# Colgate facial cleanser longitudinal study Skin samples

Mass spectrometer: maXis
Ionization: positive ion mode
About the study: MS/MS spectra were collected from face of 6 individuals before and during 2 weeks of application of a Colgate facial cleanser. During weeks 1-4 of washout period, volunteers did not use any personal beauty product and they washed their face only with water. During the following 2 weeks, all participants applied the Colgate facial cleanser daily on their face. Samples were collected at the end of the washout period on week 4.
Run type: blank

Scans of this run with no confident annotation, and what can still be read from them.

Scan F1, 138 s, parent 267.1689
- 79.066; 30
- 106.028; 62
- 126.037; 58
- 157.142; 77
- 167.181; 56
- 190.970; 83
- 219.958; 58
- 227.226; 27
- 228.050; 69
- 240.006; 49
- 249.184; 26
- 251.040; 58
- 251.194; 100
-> Ion formula probably C12H24N2NaO3+. Another ion of the same compound would help confirm this.

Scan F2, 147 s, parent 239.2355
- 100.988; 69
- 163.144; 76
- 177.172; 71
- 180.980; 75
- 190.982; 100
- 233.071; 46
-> Ion formula probably C16H31O+. A better scan would help confirm this. Some main peaks are unassigned, so the spectrum may be mixed.

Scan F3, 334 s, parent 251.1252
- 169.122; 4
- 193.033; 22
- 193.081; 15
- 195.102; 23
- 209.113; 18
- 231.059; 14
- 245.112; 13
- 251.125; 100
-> Ion formula probably C12H20NaO4+.

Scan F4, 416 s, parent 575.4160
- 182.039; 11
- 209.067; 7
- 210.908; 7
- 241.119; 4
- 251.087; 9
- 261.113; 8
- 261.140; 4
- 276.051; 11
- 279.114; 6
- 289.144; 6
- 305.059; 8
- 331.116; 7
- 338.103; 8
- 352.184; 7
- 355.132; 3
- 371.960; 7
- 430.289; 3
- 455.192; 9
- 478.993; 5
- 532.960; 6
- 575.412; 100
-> Ion formula probably C29H60NaO9+. Another ion of the same compound would help confirm this.

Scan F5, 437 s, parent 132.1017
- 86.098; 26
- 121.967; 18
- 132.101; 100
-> Ion formula probably C6H14NO2+. A better scan would help confirm this.

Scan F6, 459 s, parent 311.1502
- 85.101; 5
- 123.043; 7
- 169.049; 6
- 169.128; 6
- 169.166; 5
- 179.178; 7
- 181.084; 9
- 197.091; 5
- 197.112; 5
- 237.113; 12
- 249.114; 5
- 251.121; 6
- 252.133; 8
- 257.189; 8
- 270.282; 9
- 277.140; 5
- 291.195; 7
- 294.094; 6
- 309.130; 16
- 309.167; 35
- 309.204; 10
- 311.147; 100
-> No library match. No confident formula. By mass alone: 85.101 C6H13+.

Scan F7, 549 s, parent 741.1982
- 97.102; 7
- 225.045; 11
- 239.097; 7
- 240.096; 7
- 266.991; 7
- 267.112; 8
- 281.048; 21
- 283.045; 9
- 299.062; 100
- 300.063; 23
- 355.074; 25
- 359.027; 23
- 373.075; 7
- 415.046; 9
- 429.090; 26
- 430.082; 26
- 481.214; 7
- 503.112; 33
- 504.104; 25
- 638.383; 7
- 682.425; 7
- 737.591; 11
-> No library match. No confident formula. By mass alone: 97.102 C7H13+.

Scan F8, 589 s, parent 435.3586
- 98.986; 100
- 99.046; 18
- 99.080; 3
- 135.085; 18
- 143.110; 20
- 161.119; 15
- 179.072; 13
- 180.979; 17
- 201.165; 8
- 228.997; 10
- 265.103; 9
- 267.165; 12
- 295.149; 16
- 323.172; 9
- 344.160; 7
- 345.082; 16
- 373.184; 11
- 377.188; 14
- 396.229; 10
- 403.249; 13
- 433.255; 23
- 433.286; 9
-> Ion formula probably C24H52O4P+. Some main peaks are unassigned, so the spectrum may be mixed.
